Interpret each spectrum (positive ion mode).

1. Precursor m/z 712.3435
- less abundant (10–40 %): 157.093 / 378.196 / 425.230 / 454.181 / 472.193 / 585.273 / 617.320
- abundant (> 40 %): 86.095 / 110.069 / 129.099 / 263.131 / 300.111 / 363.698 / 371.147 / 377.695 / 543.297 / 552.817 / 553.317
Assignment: Low-mass fragments fit 86.095 C5H12N+. Often a marker: 86.095 (leucine or isoleucine immonium); isomers are possible. Retention 230 s.

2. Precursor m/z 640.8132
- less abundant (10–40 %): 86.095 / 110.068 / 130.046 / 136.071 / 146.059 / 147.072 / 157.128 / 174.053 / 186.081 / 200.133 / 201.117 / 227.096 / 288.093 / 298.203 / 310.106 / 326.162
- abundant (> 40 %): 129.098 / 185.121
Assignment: Not annotated. Retention 223 s.

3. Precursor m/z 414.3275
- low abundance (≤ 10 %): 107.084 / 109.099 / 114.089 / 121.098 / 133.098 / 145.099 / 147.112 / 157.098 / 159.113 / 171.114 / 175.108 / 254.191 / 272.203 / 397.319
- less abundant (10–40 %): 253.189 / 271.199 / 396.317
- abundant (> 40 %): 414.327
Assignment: Mass differences fit H2O to 396.317. Low-mass fragments fit 147.112 C6H15N2O2+. Retention 234 s.

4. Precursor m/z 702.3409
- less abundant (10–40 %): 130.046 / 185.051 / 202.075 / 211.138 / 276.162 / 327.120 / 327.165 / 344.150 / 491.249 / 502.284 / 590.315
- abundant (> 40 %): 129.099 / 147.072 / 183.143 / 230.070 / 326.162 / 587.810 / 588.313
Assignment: Unknown. Retention 216 s.

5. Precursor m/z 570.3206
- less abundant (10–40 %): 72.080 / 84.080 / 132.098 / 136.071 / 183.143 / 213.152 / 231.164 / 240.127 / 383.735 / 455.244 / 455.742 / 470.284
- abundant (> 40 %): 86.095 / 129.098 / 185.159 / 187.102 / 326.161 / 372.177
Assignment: Low-mass fragments fit 86.095 C5H12N+, 84.080 C5H10N+, 72.080 C4H10N+. Often a marker: 86.095 (leucine or isoleucine immonium), 84.080 (lysine or pipecolate immonium); isomers are possible. Retention 223 s.

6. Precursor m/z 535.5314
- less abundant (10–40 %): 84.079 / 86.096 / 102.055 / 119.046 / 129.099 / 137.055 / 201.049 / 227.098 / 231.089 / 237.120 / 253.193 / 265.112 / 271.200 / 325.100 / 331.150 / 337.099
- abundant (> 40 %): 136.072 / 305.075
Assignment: Low-mass fragments fit 102.055 C4H8NO2+, 86.096 C5H12N+. Often a marker: 86.096 (leucine or isoleucine immonium); isomers are possible. Retention 246 s.

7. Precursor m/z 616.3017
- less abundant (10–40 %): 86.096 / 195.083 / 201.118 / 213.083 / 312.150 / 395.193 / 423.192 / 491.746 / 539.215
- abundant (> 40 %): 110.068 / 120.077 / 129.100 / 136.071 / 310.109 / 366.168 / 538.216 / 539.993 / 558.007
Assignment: Low-mass fragments fit 86.096 C5H12N+. Often a marker: 86.096 (leucine or isoleucine immonium); isomers are possible. Retention 232 s.

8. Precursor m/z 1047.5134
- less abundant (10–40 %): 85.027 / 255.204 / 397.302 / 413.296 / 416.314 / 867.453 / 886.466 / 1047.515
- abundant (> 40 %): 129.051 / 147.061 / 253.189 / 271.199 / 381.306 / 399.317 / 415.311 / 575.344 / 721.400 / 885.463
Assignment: Mass differences fit C6H10O5 to 885.463, C6H12O6 to 867.453. Retention 245 s.

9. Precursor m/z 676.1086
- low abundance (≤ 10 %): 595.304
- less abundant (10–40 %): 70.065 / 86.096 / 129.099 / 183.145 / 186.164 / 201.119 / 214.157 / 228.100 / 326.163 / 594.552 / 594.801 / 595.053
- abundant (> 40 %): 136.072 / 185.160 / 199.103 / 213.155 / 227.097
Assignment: Low-mass fragments fit 86.096 C5H12N+, 70.065 C4H8N+. Often a marker: 86.096 (leucine or isoleucine immonium); isomers are possible. Retention 233 s.

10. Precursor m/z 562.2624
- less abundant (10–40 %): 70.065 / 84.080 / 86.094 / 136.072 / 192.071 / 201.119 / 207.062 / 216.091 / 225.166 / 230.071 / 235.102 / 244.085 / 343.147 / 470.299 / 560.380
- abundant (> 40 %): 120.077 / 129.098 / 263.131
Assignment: Low-mass fragments fit 84.080 C5H10N+, 70.065 C4H8N+. Often a marker: 84.080 (lysine or pipecolate immonium); isomers are possible. Retention 227 s.

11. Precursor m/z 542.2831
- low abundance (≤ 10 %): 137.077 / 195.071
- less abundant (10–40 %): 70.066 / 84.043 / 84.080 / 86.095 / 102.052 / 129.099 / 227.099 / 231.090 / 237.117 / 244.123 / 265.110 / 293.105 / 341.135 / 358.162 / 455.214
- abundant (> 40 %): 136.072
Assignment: Low-mass fragments fit 84.080 C5H10N+, 70.066 C4H8N+. Often a marker: 84.080 (lysine or pipecolate immonium); isomers are possible. Retention 244 s.

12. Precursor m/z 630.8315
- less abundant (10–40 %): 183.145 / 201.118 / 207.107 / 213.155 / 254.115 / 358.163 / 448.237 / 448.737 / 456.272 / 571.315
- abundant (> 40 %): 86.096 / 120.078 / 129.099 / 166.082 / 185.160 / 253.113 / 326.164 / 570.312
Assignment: Low-mass fragments fit 86.096 C5H12N+. Often a marker: 86.096 (leucine or isoleucine immonium); isomers are possible. Retention 231 s.

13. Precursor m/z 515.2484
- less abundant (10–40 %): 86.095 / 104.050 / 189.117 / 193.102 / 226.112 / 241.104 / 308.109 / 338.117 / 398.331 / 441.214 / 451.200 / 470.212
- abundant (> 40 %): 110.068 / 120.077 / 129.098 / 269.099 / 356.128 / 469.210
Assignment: Low-mass fragments fit 104.050 C7H6N+. Retention 223 s.

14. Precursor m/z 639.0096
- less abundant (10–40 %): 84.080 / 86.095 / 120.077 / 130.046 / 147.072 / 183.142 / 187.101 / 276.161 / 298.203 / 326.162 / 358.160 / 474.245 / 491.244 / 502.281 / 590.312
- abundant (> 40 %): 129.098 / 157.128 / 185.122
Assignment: Low-mass fragments fit 84.080 C5H10N+. Often a marker: 84.080 (lysine or pipecolate immonium); isomers are possible. Retention 219 s.

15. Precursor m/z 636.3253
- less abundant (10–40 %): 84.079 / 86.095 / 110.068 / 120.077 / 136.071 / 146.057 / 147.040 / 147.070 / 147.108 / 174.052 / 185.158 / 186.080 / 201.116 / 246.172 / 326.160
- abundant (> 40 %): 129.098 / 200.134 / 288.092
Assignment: Low-mass fragments fit 84.079 C5H10N+. Often a marker: 84.079 (lysine or pipecolate immonium); isomers are possible. Retention 210 s.

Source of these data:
Organism or sample type: Solanum tuberosum
Acquired on: maXis
Preparation in this study: C18 reversed-phase UHPLC on a Bruker maXis Impact, positive polarity, LC-MS and LC-MS/MS.
Sample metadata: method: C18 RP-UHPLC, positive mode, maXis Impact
Data set: Food potato 2018
Tags: Food, potato
